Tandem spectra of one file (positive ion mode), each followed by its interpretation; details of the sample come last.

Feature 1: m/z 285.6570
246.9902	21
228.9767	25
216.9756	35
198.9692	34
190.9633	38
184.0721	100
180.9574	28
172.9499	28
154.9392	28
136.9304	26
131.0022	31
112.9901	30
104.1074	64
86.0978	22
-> Likely inorganic or metal-containing ion. This scan alone may not settle the call. Estimated probability 0.71. Elutes at 6.4 min.

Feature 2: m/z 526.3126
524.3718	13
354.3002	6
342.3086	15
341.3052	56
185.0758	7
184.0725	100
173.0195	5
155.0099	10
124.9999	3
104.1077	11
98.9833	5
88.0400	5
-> A weak lead: LPS 18:0, C24H48NO9P, [M+H]+. Estimated probability 0.58. Elutes at 7.0 min.

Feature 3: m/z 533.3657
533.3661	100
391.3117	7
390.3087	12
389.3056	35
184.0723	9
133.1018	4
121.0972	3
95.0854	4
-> Fragments with one fitting formula: 133.1018 C10H13+, 121.0972 C4H13N2O2+, 95.0854 C7H11+. Elutes at 6.6 min.

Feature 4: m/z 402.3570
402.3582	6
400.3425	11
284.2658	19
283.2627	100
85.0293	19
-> Fragment formulas: 283.2627 C18H35O2+, 85.0293 C4H5O2+. [M]+ of C23H48NO4; a weak lead is 2-hexadecanoyloxyethyl-bis(2-hydroxyethyl)-methylazanium, CCCCCCCCCCCCCCCC(=O)OCC[N+](C)(CCO)CCO or something close to it. Estimated probability 0.69. Elutes at 6.8 min.
Possible structures (probability): 69% 2-hexadecanoyloxyethyl-bis(2-hydroxyethyl)-methylazanium, CCCCCCCCCCCCCCCC(=O)OCC[N+](C)(CCO)CCO as [M]+; 3% 2-[2-[2-(methylamino)ethoxy]ethoxy]ethyl hexadecanoate, CCCCCCCCCCCCCCCC(=O)OCCOCCOCCNC as [M+H]+; 28% something else

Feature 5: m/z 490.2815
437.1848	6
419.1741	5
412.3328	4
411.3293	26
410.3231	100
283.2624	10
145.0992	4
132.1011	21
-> Fragments: 410.3231 C22H45NNaO4+, 283.2624 C18H35O2+, 132.1011 C6H14NO2+. Ion C22H45NNaO7S+, likely [M+Na]+ of C22H45NO7S; structure open. Estimated probability 0.83. Elutes at 6.9 min.
Possible structures for C22H45NO7S [M+Na]+ (probability): 20% CCCCCCCCCCCCCCCC(=O)OCCN(CCO)CCOS(=O)(=O)O (in silico); 80% something else

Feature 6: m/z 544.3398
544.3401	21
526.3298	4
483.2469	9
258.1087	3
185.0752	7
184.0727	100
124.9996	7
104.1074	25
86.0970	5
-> Probably LPC 20:4, C28H50NO7P, as [M+H]+. Estimated probability 0.88. Elutes at 6.3 min.

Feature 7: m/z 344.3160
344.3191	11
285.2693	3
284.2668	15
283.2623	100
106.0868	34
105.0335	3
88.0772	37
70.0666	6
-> Fragment formulas: 283.2623 C18H35O2+, 106.0868 C4H12NO2+. [M+H]+ of C20H41NO3; a weak lead is N,N-bis(2-hydroxyethyl)hexadecanamide, CCCCCCCCCCCCCCCC(=O)N(CCO)CCO or something close to it. Class: Fatty Acyls. Estimated probability 0.51. Elutes at 6.7 min.
Possible structures for C20H41NO3 [M+H]+ (probability): 23% N,N-bis(2-hydroxyethyl)hexadecanamide, CCCCCCCCCCCCCCCC(=O)N(CCO)CCO; 5% 2-(2-hydroxyethylamino)ethyl hexadecanoate, CCCCCCCCCCCCCCCC(=O)OCCNCCO (in silico); 72% something else

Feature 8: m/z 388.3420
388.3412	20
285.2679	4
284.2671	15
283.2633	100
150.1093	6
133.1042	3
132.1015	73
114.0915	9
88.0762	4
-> [M+H]+ of C22H45NO4; probably 2-[bis(2-hydroxyethyl)amino]ethyl hexadecanoate, CCCCCCCCCCCCCCCC(=O)OCCN(CCO)CCO or a near isomer. Class: Fatty Acyls. Estimated probability 0.71. Elutes at 6.7 min.
Possible structures for C22H45NO4 [M+H]+ (probability): 71% 2-[bis(2-hydroxyethyl)amino]ethyl hexadecanoate, CCCCCCCCCCCCCCCC(=O)OCCN(CCO)CCO; 29% something else

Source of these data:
Source: Mus musculus
Instrument: impact
Preparation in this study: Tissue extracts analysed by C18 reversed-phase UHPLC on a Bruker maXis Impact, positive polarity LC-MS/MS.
Material: vagina
Treatment: Candida colonization
Method: C18 RP-UHPLC positive maXis Impact
Tags: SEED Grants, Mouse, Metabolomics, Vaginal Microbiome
